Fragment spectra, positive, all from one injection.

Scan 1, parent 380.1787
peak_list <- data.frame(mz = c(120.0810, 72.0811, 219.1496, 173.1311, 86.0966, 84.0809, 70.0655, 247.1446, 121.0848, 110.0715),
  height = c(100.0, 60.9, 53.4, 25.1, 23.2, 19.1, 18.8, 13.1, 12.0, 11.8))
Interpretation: Likely Val-Phe-Asp, CC(C)C(N)C(=O)NC(Cc1ccccc1)C(=O)NC(CC(=O)O)C(=O)O or a close isomer (C18H25N3O6, [M+H]+). Likely class: Polypeptides. Estimated probability 0.71. It comes off at 78 s.
Peaks:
70.0655 C4H8N+
72.0811 C4H10N+
84.0809 C5H10N+
86.0966 C5H12N+
110.0715 C5H8N3+
120.0810 C8H10N+
173.1311 C13H17+
219.1496 C13H19N2O+ (loss of C5H7NO5)
247.1446 C14H19N2O2+ (loss of C4H7NO4)
Possible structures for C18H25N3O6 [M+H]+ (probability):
Val-Phe-Asp, CC(C)C(N)C(=O)NC(Cc1ccccc1)C(=O)NC(CC(=O)O)C(=O)O (0.71)
not listed (0.29)

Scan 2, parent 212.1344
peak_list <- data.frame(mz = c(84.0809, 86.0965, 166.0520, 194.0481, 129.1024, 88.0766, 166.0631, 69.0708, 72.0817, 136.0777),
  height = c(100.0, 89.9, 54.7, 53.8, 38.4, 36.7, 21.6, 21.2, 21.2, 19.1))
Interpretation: Not annotated. It comes off at 77 s.

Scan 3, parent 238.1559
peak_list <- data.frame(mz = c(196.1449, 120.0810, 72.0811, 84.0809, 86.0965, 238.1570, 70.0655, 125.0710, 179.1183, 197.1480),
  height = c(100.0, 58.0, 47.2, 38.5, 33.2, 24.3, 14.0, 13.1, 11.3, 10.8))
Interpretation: Likely formula C12H19N3O2 ([M+H]+, ion C12H20N3O2+). Estimated probability 0.76. It comes off at 85 s.
Peaks:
70.0655 C4H8N+ (loss of C8H12N2O2)
72.0811 C4H10N+ (loss of C8H10N2O2)
84.0809 C5H10N+ (loss of C7H10N2O2)
86.0965 C5H12N+ (loss of C7H8N2O2)
120.0810 C8H10N+ (loss of C4H10N2O2)
125.0710 C6H9N2O+ (loss of C6H11NO)
179.1183 C10H15N2O+ (loss of C2H5NO)
196.1449 C10H18N3O+ (loss of C2H2O)
238.1570 C12H20N3O2+ (precursor)

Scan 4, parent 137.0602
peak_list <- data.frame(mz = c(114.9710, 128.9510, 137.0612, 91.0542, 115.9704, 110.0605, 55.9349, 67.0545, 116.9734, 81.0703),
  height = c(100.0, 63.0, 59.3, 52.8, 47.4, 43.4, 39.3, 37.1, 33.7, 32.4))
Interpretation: Precursor loses CH2O2 to 91.0542. Low-mass fragments fit 91.0542 C7H7+, 81.0703 C6H9+, 67.0545 C5H7+. Possible markers: 91.0542 (benzyl or tropylium). It comes off at 85 s.

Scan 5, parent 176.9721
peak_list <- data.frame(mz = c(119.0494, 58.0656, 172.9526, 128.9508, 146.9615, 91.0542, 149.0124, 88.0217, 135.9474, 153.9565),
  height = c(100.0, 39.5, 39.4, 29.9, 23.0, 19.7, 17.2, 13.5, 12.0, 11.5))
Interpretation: Reads as inorganic or metal-containing ion. A better scan would help confirm this. Estimated probability 0.78. It comes off at 78 s.

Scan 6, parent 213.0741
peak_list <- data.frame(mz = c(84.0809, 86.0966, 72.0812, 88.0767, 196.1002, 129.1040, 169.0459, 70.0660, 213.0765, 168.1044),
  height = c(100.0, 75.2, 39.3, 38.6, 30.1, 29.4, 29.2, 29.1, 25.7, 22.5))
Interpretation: Low-mass fragments fit 70.0660 C4H8N+. Possible markers: 70.0660 (proline immonium). It comes off at 85 s.

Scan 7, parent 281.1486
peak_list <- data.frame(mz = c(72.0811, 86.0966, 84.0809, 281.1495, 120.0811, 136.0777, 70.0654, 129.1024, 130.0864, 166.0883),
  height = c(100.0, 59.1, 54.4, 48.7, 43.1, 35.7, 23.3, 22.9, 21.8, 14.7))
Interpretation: Likely Val-Tyr, CC(C)C(N)C(=O)NC(Cc1ccc(O)cc1)C(=O)O or a close isomer (C14H20N2O4, [M+H]+). Likely class: Carboxylic acids and derivatives. Estimated probability 0.79. It comes off at 82 s.
Peaks:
70.0654 C4H8N+
72.0811 C4H10N+
84.0809 C5H10N+ (loss of C9H11NO4)
86.0966 C5H12N+ (loss of C9H9NO4)
120.0811 C8H10N+ (loss of C6H11NO4)
129.1024 C6H13N2O+ (loss of C8H8O3)
130.0864 C6H12NO2+ (loss of C8H9NO2)
281.1495 C14H21N2O4+ (precursor)
Possible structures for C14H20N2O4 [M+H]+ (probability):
Val-Tyr, CC(C)C(N)C(=O)NC(Cc1ccc(O)cc1)C(=O)O (0.43)
not listed (0.57)

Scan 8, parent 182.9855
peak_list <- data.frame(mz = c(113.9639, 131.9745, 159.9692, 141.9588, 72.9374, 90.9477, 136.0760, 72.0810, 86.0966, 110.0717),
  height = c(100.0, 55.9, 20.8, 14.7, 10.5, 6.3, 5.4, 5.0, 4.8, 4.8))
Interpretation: Reads as inorganic or metal-containing ion. Estimated probability 0.80. It comes off at 82 s.

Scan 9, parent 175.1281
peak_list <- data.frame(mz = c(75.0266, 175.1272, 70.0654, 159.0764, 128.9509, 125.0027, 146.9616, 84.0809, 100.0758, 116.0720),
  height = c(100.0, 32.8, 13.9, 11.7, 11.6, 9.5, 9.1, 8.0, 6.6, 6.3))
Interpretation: Ion formula probably C8H19N2S+. Estimated probability 0.72. It comes off at 68 s.
Peaks:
70.0654 C4H8N+ (loss of C4H11NS)
75.0266 C3H7S+ (loss of C5H12N2)
84.0809 C5H10N+ (loss of C3H9NS)
175.1272 C8H19N2S+ (precursor)

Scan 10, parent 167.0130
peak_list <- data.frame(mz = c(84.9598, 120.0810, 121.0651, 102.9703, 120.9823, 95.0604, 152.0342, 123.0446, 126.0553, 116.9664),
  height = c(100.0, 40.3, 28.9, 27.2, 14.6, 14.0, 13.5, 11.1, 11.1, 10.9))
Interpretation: Reads as inorganic or metal-containing ion. A better scan would help confirm this. Estimated probability 0.78. It comes off at 77 s.

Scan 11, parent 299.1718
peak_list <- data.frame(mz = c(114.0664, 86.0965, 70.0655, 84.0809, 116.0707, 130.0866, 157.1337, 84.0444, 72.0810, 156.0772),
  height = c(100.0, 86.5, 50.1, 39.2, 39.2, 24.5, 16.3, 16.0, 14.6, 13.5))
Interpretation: Ion formula probably C13H23N4O4+. Another ion of the same compound would help confirm this. Estimated probability 0.74. It comes off at 78 s.
Peaks:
70.0655 C4H8N+
72.0810 C4H10N+
84.0444 C4H6NO+
84.0809 C5H10N+
86.0965 C5H12N+
114.0664 C4H8N3O+ (loss of C9H15NO3)
116.0707 C5H10NO2+ (loss of C8H13N3O2)
130.0866 C6H12NO2+ (loss of C7H11N3O2)
156.0772 C6H10N3O2+ (loss of C7H13NO2)
157.1337 C8H17N2O+ (loss of C5H6N2O3)

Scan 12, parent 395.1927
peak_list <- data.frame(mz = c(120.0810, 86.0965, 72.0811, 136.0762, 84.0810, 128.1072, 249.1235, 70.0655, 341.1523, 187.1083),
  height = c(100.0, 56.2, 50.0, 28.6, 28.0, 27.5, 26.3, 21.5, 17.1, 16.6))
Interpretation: Likely formula C18H26N4O6 ([M+H]+, ion C18H27N4O6+). Estimated probability 0.75. It comes off at 83 s.
Peaks:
70.0655 C4H8N+
72.0811 C4H10N+
84.0810 C5H10N+
86.0965 C5H12N+
120.0810 C8H10N+
128.1072 C7H14NO+
136.0762 C8H10NO+
187.1083 C8H15N2O3+
249.1235 C13H17N2O3+ (loss of C5H10N2O3)

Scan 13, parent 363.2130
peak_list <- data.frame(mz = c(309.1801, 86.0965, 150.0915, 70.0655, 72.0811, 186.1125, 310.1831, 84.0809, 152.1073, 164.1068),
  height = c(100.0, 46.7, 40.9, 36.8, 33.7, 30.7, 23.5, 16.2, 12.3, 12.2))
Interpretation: Likely formula C16H30N2O7 ([M+H]+, ion C16H31N2O7+). Likely class: Carboxylic acids and derivatives. Estimated probability 0.90. It comes off at 84 s.
Peaks:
70.0655 C4H8N+
72.0811 C4H10N+
84.0809 C5H10N+
86.0965 C5H12N+
150.0915 C9H12NO+
152.1073 C9H14NO+
164.1068 C10H14NO+ (loss of C6H17NO6)
186.1125 C9H16NO3+ (loss of C7H15NO4)
309.1801 C16H25N2O4+ (loss of 3 H2O)

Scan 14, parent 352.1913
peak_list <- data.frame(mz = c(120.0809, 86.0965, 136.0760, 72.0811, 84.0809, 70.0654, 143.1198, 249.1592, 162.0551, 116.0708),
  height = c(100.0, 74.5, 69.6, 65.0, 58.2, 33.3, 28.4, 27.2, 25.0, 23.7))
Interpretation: Ion formula probably C14H30N3O5S+. Another ion of the same compound would help confirm this. Estimated probability 0.62. It comes off at 78 s.
Peaks:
70.0654 C4H8N+
72.0811 C4H10N+
84.0809 C5H10N+
86.0965 C5H12N+
116.0708 C5H10NO2+
120.0809 C8H10N+
136.0760 C8H10NO+
162.0551 C9H8NO2+ (loss of C5H22N2O3S)
249.1592 C14H21N2O2+ (loss of H9NO3S)

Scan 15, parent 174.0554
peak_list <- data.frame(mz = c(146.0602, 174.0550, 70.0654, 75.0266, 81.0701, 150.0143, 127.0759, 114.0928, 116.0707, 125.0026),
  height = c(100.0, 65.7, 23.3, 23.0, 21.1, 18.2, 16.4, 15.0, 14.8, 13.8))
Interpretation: Ion formula C10H8NO2+; adduct and structure open. A better scan would help confirm this. It comes off at 79 s.

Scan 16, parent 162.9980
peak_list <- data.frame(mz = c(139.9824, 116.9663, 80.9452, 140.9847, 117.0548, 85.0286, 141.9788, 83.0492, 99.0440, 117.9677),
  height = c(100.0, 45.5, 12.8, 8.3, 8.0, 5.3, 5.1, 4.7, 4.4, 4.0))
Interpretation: Reads as inorganic or metal-containing ion. Estimated probability 0.80. It comes off at 72 s.

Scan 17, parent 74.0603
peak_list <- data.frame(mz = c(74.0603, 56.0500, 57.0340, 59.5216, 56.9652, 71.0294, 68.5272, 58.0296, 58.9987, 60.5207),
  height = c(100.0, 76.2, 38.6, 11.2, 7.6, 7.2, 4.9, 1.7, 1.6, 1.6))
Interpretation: Likely formula C3H7NO ([M+H]+, ion C3H8NO+). Estimated probability 0.98. It comes off at 77 s.
Peaks:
56.0500 C3H6N+ (loss of H2O)
57.0340 C3H5O+ (loss of NH3)
74.0603 C3H8NO+ (precursor)
Possible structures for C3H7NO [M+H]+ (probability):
Aminoacetone, CC(=O)CN (0.26)
Propanamide, CCC(N)=O (0.04)
3-Aminopropanal, NCCC=O (0.03)
not listed (0.67)

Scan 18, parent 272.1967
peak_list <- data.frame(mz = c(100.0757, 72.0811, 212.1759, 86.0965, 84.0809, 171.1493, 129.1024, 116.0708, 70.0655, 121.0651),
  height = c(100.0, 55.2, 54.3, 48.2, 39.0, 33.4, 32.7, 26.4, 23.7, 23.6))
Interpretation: [M+H]+ of C13H25N3O3; best candidate, uncertain: N-[4-[3-acetamidopropyl(acetyl)amino]butyl]acetamide, CC(=O)NCCCCN(CCCNC(C)=O)C(C)=O. Likely class: Carboxylic acids and derivatives. Estimated probability 0.52. It comes off at 69 s.
Peaks:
70.0655 C4H8N+
72.0811 C4H10N+
84.0809 C5H10N+ (loss of C8H16N2O3)
86.0965 C5H12N+ (loss of C8H14N2O3)
100.0757 C5H10NO+ (loss of C8H16N2O2)
116.0708 C5H10NO2+ (loss of C8H16N2O)
121.0651 C8H9O+ (loss of C5H17N3O2)
129.1024 C6H13N2O+ (loss of C7H13NO2)
171.1493 C9H19N2O+ (loss of C4H7NO2)
212.1759 C11H22N3O+ (loss of C2H4O2)
Possible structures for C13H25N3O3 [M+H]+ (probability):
N-[4-[3-acetamidopropyl(acetyl)amino]butyl]acetamide, CC(=O)NCCCCN(CCCNC(C)=O)C(C)=O (0.52)
not listed (0.48)

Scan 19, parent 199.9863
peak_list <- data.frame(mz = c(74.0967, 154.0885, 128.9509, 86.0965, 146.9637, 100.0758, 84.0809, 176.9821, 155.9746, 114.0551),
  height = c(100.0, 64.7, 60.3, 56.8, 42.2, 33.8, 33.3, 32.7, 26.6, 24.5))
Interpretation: Reads as inorganic or metal-containing ion. A better scan would help confirm this. Estimated probability 0.78. It comes off at 79 s.

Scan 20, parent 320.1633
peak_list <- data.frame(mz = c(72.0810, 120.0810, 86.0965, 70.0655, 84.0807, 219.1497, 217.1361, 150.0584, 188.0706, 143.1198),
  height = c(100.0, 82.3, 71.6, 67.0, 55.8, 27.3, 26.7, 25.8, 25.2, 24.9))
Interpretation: Low-mass fragments fit 120.0810 C8H10N+, 86.0965 C5H12N+, 84.0807 C5H10N+, 72.0810 C4H10N+, 70.0655 C4H8N+. Possible markers: 120.0810 (phenylalanine immonium), 86.0965 (leucine or isoleucine immonium), 84.0807 (lysine or pipecolate immonium). Ranked ion formulas (unconfirmed): C13H26N3O4S+ 0.47. It comes off at 73 s.

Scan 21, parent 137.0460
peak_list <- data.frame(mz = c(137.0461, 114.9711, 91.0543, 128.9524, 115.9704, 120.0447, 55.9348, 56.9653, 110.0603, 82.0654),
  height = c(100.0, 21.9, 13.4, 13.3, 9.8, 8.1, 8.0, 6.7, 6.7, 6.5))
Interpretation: Likely formula C5H4N4O ([M+H]+, ion C5H5N4O+). It comes off at 74 s.

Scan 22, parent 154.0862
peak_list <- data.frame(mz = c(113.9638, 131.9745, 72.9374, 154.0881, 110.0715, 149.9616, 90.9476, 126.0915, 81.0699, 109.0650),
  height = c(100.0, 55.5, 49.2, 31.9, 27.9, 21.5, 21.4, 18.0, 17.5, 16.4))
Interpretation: Ion formula C8H12NO2+; adduct and structure open. A better scan would help confirm this. Much of the strong signal is not assigned to this ion. It comes off at 76 s.

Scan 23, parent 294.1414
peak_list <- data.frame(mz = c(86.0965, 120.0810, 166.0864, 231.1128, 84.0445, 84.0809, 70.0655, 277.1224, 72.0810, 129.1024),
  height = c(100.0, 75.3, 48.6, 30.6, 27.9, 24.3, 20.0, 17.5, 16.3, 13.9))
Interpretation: Likely formula C12H21N3O4 ([M+Na]+, ion C12H21N3NaO4+). Another ion of the same compound would help confirm this. Estimated probability 0.79. It comes off at 68 s.
Peaks:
70.0655 C4H8N+
72.0810 C4H10N+
84.0445 C4H6NO+
84.0809 C5H10N+
86.0965 C5H12N+
120.0810 C8H10N+ (loss of C4H11N2NaO4)
129.1024 C6H13N2O+ (loss of C6H8NNaO3)
166.0864 C9H12NO2+ (loss of C3H9N2NaO2)

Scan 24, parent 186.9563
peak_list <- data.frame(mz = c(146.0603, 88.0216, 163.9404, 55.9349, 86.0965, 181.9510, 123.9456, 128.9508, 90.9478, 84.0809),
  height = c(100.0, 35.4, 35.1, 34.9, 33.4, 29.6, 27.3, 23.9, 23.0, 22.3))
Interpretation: Probably not a sample metabolite as such: iron adduct ion, FeC4H5NO4+. Estimated probability 0.97. It comes off at 80 s.

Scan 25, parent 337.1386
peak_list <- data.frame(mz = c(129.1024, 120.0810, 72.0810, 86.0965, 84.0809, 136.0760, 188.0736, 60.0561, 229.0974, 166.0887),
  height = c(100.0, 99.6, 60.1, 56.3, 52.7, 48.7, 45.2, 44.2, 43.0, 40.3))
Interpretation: Likely formula C16H20N2O6 ([M+H]+, ion C16H21N2O6+). A better scan would help confirm this. Estimated probability 0.87. It comes off at 76 s.
Peaks:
72.0810 C4H10N+
84.0809 C5H10N+
86.0965 C5H12N+
120.0810 C8H10N+
129.1024 C6H13N2O+
136.0760 C8H10NO+
229.0974 C13H13N2O2+ (loss of C3H8O4)

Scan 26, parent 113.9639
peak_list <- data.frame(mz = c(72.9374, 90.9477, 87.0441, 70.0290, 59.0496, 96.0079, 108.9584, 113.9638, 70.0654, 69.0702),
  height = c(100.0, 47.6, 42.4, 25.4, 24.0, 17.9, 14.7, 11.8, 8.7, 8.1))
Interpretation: Probably not a sample metabolite as such: iron adduct ion, FeC2H4NO+. Estimated probability 0.97. It comes off at 67 s.

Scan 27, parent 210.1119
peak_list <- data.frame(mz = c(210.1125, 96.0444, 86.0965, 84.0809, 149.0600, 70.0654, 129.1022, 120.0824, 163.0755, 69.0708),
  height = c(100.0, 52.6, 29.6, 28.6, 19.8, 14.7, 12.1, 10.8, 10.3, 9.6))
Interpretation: Ion formula C11H16NO3+; adduct and structure open. A better scan would help confirm this. Estimated probability 0.97. It comes off at 86 s.
Peaks:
69.0708 C5H9+ (loss of C6H7NO3)
70.0654 C4H8N+ (loss of C7H8O3)
84.0809 C5H10N+ (loss of C6H6O3)
86.0965 C5H12N+ (loss of C6H4O3)
96.0444 C5H6NO+ (loss of C6H10O2)
149.0600 C9H9O2+ (loss of C2H7NO)
163.0755 C10H11O2+ (loss of CH5NO)
210.1125 C11H16NO3+ (precursor)

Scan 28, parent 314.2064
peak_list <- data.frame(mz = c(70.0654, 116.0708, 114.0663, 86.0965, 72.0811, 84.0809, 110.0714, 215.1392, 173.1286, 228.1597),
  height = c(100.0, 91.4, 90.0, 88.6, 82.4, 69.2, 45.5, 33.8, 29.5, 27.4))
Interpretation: Low-mass fragments fit 116.0708 C5H10NO2+, 86.0965 C5H12N+, 84.0809 C5H10N+, 72.0811 C4H10N+, 70.0654 C4H8N+. Possible markers: 86.0965 (leucine or isoleucine immonium), 84.0809 (lysine or pipecolate immonium), 70.0654 (proline immonium). Ranked ion formulas (unconfirmed): C15H28N3O4+ 0.17. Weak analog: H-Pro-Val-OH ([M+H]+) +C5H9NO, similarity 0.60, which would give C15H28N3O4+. It comes off at 70 s.

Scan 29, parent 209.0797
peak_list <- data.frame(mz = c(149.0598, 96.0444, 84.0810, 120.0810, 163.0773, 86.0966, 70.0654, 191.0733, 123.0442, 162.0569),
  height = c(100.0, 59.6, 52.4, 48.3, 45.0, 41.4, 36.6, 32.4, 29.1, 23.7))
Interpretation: Precursor loses C2H4O2 to 149.0598. Low-mass fragments fit 70.0654 C4H8N+. Possible markers: 70.0654 (proline immonium). It comes off at 78 s.

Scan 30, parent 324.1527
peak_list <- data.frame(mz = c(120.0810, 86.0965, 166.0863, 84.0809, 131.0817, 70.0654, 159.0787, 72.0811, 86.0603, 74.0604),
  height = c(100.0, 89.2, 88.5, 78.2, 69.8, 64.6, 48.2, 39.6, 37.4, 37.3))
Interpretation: Likely formula C15H21N3O5 ([M+H]+, ion C15H22N3O5+). A better scan would help confirm this. Estimated probability 0.75. It comes off at 81 s.
Peaks:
70.0654 C4H8N+
72.0811 C4H10N+
74.0604 C3H8NO+
84.0809 C5H10N+
86.0603 C4H8NO+
86.0965 C5H12N+
120.0810 C8H10N+
131.0817 C5H11N2O2+ (loss of C10H11NO3)
166.0863 C9H12NO2+ (loss of C6H10N2O3)

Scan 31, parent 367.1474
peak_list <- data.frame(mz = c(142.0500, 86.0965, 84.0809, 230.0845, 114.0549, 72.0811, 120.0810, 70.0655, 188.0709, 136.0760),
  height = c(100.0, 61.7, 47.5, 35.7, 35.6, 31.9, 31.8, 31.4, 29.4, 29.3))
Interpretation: Likely formula C17H22N2O7 ([M+H]+, ion C17H23N2O7+). Estimated probability 0.71. It comes off at 83 s.
Peaks:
70.0655 C4H8N+
72.0811 C4H10N+
84.0809 C5H10N+
86.0965 C5H12N+
114.0549 C5H8NO2+
120.0810 C8H10N+
136.0760 C8H10NO+
142.0500 C6H8NO3+
188.0709 C11H10NO2+ (loss of C6H13NO5)

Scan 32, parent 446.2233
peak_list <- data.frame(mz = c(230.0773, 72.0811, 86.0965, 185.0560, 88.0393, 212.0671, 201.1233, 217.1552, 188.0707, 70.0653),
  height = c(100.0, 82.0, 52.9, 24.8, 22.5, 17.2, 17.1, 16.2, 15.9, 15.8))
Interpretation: Ion formula probably C18H32N5O8+. Another ion of the same compound would help confirm this. Estimated probability 0.76. It comes off at 70 s.
Peaks:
70.0653 C4H8N+
72.0811 C4H10N+
86.0965 C5H12N+
88.0393 C3H6NO2+
185.0560 C7H9N2O4+
188.0707 C11H10NO2+
201.1233 C9H17N2O3+
212.0671 C8H10N3O4+
217.1552 C10H21N2O3+
230.0773 C8H12N3O5+

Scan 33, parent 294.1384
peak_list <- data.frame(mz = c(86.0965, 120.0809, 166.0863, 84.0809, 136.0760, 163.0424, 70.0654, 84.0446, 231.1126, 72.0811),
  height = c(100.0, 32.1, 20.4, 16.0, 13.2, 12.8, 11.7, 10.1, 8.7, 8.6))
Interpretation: Low-mass fragments fit 120.0809 C8H10N+, 86.0965 C5H12N+, 84.0809 C5H10N+, 84.0446 C4H6NO+, 72.0811 C4H10N+, 70.0654 C4H8N+. Possible markers: 120.0809 (phenylalanine immonium), 86.0965 (leucine or isoleucine immonium), 84.0809 (lysine or pipecolate immonium). Ranked ion formulas (unconfirmed): C12H24NO5S+ 0.47. It comes off at 81 s.

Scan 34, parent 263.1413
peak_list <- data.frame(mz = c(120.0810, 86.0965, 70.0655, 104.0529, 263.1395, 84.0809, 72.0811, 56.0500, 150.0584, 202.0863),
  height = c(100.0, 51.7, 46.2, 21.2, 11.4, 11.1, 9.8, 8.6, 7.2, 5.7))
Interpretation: [M+H]+ of C14H18N2O3; a weak lead is Prolylyphenylalanine, O=C(O)C(Cc1ccccc1)NC(=O)C1CCCN1 or something close to it. Likely class: Carboxylic acids and derivatives. Estimated probability 0.68. It comes off at 85 s.
Peaks:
56.0500 C3H6N+
70.0655 C4H8N+ (loss of C10H11NO3)
72.0811 C4H10N+ (loss of C10H9NO3)
84.0809 C5H10N+ (loss of C9H9NO3)
86.0965 C5H12N+ (loss of C9H7NO3)
120.0810 C8H10N+ (loss of C6H9NO3)
202.0863 C12H12NO2+ (loss of C2H7NO)
263.1395 C14H19N2O3+ (precursor)
Possible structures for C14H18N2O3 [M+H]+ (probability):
Prolylyphenylalanine, O=C(O)C(Cc1ccccc1)NC(=O)C1CCCN1 (0.68)
not listed (0.32)

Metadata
Source: Mus musculus
Instrument: Q-Exactive
Preparation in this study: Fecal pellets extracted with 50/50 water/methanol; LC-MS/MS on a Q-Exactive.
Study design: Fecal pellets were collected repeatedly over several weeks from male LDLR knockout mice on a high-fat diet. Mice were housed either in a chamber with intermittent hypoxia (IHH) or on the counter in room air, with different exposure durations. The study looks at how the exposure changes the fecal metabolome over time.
Run details: treatment: intermittent hypoxia (IHH); medium: high-fat diet; genotype: LDLR knockout; latitude and longitude as deposited: 32.84 N, 117.26 W; material: feces; cage: 10; time: collection 1; setting: In chamber; dose: 4 weeks; extract: 50/50 water/methanol
Study: Mouse Fecal Metabolites
MassIVE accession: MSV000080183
